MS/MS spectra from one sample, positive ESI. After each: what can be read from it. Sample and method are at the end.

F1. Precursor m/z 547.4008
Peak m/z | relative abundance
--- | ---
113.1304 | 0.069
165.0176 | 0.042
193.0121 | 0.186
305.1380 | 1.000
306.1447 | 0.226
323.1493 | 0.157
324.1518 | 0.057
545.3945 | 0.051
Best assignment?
Likely formula C33H54O6 ([M+H]+, ion C33H55O6+). Class: Benzene and substituted derivatives. Eluted at 433 s.
Peak formulas, by exact mass: 323.1493: C17H23O6+; 305.1380: C17H21O5+; 193.0121: C9H5O5+; 165.0176: C8H5O4+; 113.1304: C8H17+
Candidates for C33H54O6 [M+H]+, with the chance of each: Tris(2-ethylhexyl)trimellitate, CCCCC(CC)COC(=O)c1ccc(C(=O)OCC(CC)CCCC)c(C(=O)OCC(CC)CCCC)c1 0.27; trioctyl benzene-1,2,4-tricarboxylate, CCCCCCCCOC(=O)c1ccc(C(=O)OCCCCCCCC)c(C(=O)OCCCCCCCC)c1 0.19; tris(6-methylheptyl) benzene-1,2,4-tricarboxylate, CC(C)CCCCCOC(=O)c1ccc(C(=O)OCCCCCC(C)C)c(C(=O)OCCCCCC(C)C)c1 0.05; trioctan-2-yl benzene-1,2,4-tricarboxylate, CCCCCCC(C)OC(=O)c1ccc(C(=O)OC(C)CCCCCC)c(C(=O)OC(C)CCCCCC)c1 0.04; other 0.45

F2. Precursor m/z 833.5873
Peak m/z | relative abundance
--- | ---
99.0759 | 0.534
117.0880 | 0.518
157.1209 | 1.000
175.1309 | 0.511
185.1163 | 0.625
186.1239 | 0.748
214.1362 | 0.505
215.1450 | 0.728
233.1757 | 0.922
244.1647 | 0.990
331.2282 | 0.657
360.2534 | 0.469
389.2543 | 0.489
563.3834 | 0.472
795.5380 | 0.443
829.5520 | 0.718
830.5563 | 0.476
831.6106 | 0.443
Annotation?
Best ion formula, uncertain: C48H83NO8P+. What was isolated is the M+1 isotope of that ion. Eluted at 392 s.

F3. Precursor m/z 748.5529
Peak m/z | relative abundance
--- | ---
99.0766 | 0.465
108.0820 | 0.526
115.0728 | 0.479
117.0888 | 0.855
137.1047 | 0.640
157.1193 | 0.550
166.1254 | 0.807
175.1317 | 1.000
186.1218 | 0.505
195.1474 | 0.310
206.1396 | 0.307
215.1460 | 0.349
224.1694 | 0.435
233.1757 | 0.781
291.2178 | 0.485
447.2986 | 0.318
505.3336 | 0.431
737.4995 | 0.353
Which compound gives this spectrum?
Best ion formula, uncertain: C40H78NO11+. This spectrum alone may not be enough to confirm it. Eluted at 409 s.

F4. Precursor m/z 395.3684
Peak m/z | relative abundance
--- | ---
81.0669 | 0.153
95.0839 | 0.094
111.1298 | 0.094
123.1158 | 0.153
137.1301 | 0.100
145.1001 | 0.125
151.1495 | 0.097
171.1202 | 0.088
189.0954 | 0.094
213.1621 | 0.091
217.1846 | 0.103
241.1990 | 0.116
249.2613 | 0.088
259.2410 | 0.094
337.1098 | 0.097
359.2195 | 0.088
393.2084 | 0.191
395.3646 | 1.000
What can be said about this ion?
Best ion formula, uncertain: C29H47+. A better scan would help confirm this. Eluted at 395 s.

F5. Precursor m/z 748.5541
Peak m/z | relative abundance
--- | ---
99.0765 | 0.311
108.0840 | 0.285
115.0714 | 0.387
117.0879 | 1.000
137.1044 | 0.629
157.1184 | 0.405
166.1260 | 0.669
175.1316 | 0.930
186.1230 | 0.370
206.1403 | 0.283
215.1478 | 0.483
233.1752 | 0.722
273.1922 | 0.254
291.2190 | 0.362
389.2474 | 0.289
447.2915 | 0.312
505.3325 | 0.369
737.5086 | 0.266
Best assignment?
Best ion formula, uncertain: C40H78NO11+. This spectrum alone may not be enough to confirm it. Much of the strong signal is not assigned to this ion. Eluted at 411 s.

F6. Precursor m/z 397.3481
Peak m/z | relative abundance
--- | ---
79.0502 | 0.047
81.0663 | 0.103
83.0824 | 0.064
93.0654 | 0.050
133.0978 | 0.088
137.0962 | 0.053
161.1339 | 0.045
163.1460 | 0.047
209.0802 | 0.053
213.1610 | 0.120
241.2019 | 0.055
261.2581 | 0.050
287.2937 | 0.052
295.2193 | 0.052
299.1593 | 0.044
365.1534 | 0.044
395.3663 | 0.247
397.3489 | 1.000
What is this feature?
Best ion formula, uncertain: C28H45O+. A better scan would help confirm this. Eluted at 414 s.

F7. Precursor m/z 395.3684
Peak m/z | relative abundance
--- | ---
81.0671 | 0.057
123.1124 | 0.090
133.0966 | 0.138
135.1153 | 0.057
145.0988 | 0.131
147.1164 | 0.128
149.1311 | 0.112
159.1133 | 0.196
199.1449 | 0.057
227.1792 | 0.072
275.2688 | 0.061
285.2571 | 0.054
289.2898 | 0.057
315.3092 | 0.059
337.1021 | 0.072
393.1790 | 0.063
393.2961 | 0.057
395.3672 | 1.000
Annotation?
Best ion formula, uncertain: C29H47+. Eluted at 403 s.

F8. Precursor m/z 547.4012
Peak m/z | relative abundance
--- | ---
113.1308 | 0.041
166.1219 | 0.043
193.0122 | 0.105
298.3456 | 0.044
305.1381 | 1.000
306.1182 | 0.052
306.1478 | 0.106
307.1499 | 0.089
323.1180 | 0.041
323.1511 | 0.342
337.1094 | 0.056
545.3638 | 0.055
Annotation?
[M+H]+ of C33H54O6; a weak lead is Tris(2-ethylhexyl)trimellitate, CCCCC(CC)COC(=O)c1ccc(C(=O)OCC(CC)CCCC)c(C(=O)OCC(CC)CCCC)c1 or something close to it. A better scan would help confirm this. Eluted at 432 s.
Peak formulas, by exact mass: 307.1499: C17H23O5+; 305.1381: C17H21O5+; 193.0122: C9H5O5+; 113.1308: C8H17+
Candidates for C33H54O6 [M+H]+, with the chance of each: Tris(2-ethylhexyl)trimellitate, CCCCC(CC)COC(=O)c1ccc(C(=O)OCC(CC)CCCC)c(C(=O)OCC(CC)CCCC)c1 0.35; trioctyl benzene-1,2,4-tricarboxylate, CCCCCCCCOC(=O)c1ccc(C(=O)OCCCCCCCC)c(C(=O)OCCCCCCCC)c1 0.16; tris(2-methylheptyl) benzene-1,2,4-tricarboxylate, CCCCCC(C)COC(=O)c1ccc(C(=O)OCC(C)CCCCC)c(C(=O)OCC(C)CCCCC)c1 0.09; CCCCCC(C)COC(=O)c1ccc(C(=O)OCCC(C)CCCC)c(C(=O)OCCCCC(C)CC)c1 0.03; other 0.37

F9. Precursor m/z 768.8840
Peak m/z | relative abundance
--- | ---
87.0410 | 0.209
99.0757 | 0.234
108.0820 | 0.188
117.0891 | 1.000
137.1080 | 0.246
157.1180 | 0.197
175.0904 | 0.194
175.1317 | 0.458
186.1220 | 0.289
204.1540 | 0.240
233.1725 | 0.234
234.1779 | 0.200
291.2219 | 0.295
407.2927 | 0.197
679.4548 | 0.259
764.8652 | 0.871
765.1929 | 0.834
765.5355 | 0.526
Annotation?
Low-mass fragments fit 137.1080 C8H13N2+, 108.0820 C7H10N+. Eluted at 438 s.

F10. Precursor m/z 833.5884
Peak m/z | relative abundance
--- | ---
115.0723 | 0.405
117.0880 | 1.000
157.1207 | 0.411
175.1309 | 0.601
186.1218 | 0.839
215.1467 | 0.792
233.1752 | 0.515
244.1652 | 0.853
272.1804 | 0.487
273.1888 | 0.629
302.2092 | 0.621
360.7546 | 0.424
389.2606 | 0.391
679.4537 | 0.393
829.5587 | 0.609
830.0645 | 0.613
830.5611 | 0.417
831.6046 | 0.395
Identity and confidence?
Best ion formula, uncertain: C48H83NO8P+. What was isolated is the M+1 isotope of that ion. Eluted at 393 s.

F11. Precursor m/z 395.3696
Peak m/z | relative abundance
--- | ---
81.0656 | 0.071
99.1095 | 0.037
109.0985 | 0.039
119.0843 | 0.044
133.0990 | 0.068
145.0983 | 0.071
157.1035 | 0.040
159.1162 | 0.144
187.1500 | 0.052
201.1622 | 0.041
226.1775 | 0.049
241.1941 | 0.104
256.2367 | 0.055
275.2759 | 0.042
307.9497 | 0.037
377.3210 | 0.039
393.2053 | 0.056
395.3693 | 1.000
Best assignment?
Best ion formula, uncertain: C29H47+. A better scan would help confirm this. Eluted at 402 s.

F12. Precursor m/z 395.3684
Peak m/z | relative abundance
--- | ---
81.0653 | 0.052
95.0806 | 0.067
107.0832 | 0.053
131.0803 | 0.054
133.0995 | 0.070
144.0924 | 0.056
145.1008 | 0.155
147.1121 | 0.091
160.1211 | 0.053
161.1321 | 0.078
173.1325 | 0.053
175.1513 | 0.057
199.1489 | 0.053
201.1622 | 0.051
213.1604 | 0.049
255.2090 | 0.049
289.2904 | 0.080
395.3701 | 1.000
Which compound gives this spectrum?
Best ion formula, uncertain: C29H47+. A better scan would help confirm this. Eluted at 404 s.

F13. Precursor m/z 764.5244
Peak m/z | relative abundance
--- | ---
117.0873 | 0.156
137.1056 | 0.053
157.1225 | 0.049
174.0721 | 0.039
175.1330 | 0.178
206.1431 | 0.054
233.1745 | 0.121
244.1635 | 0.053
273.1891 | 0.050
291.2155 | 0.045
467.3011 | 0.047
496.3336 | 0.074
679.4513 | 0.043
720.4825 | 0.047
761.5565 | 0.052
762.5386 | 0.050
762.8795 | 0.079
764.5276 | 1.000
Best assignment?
Best ion formula, uncertain: C43H75NO8P+. A better scan would help confirm this. Eluted at 408 s.
Peak formulas, by exact mass: 764.5276: C43H75NO8P+ precursor; 679.4513: C42H64O5P+ (CH11NO3 lost); 496.3336: C24H51NO7P+; 291.2155: C15H31O5+; 233.1745: C12H25O4+; 175.1330: C9H19O3+; 157.1225: C9H17O2+

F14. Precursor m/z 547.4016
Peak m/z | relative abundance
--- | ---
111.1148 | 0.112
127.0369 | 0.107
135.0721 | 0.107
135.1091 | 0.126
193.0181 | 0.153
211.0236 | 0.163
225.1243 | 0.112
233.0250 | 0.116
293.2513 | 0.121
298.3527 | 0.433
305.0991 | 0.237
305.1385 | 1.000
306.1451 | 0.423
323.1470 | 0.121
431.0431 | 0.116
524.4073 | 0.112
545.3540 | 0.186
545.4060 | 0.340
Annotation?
Best ion formula, uncertain: C33H55O6+. Eluted at 434 s.

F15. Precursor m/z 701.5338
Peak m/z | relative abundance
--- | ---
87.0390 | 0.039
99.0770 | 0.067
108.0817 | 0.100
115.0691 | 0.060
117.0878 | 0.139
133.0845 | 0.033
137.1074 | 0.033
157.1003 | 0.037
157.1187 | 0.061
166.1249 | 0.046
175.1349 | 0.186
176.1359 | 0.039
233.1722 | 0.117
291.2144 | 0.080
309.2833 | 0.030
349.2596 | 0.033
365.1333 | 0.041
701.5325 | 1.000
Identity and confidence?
Low-mass fragments fit 137.1074 C8H13N2+, 108.0817 C7H10N+. Eluted at 438 s.

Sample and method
Species: Homo sapiens
Acquired on: maXis
Clinical group: healthy
Material: skin
Dataset: DrugMetabolism
Tags: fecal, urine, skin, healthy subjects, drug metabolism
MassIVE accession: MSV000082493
